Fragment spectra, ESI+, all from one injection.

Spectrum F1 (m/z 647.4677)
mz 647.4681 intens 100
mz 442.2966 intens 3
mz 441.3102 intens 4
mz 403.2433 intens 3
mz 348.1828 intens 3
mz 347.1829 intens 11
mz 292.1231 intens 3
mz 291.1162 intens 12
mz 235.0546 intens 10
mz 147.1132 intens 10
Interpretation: No formula scored well. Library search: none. tR 559 s.

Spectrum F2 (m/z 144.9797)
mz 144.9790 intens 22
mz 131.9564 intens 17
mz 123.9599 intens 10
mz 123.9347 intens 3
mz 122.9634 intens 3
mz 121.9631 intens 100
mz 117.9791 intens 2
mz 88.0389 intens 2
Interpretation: Likely inorganic or metal-containing ion. tR 585 s.

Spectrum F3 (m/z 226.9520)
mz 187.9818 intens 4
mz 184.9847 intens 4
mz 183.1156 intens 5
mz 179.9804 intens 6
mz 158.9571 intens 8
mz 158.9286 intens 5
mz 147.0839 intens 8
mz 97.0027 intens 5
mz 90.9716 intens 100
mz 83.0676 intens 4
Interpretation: Probably not a sample metabolite as such: salt cluster ion, C3H3O6Na4+. A better scan would help confirm this. tR 595 s.

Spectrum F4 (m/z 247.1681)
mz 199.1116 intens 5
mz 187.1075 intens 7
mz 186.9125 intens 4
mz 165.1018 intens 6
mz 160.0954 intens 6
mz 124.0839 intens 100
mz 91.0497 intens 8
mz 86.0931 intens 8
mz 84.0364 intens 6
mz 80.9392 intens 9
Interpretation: Ion formula probably C12H19N6+. A better scan would help confirm this. Much of the strong signal is not assigned to this ion. tR 596 s.

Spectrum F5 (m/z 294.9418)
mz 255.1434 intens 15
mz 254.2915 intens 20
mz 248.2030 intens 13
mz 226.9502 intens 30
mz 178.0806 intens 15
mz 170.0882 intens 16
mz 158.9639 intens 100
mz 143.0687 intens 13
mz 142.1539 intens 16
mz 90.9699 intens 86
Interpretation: Likely inorganic or metal-containing ion. A better scan would help confirm this. tR 597 s.

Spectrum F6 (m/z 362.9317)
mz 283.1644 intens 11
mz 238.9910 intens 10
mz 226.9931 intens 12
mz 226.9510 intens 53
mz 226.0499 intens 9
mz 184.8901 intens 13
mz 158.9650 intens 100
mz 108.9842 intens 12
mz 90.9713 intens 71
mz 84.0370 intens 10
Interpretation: Likely inorganic or metal-containing ion. A better scan would help confirm this. tR 598 s.

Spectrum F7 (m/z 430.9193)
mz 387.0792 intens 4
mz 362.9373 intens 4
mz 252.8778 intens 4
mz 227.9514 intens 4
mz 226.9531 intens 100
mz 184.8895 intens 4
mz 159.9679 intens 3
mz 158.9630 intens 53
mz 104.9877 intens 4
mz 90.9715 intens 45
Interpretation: Likely inorganic or metal-containing ion. tR 601 s.

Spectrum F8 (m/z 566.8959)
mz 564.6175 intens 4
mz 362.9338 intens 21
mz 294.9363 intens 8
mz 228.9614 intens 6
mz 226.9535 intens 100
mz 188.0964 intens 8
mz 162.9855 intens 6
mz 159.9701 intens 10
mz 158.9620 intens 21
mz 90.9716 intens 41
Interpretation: Likely inorganic or metal-containing ion. A better scan would help confirm this. tR 601 s.

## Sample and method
Study organism: Homo sapiens
Mass spectrometer: maXis
Method: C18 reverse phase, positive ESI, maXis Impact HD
Medium: tryptic soy broth
Material: culture supernatant
Extract: SPE, 100% methanol elution
Setting: aerobic
Strain: Rothia aeria F0474
Dataset: HMP cultures full set
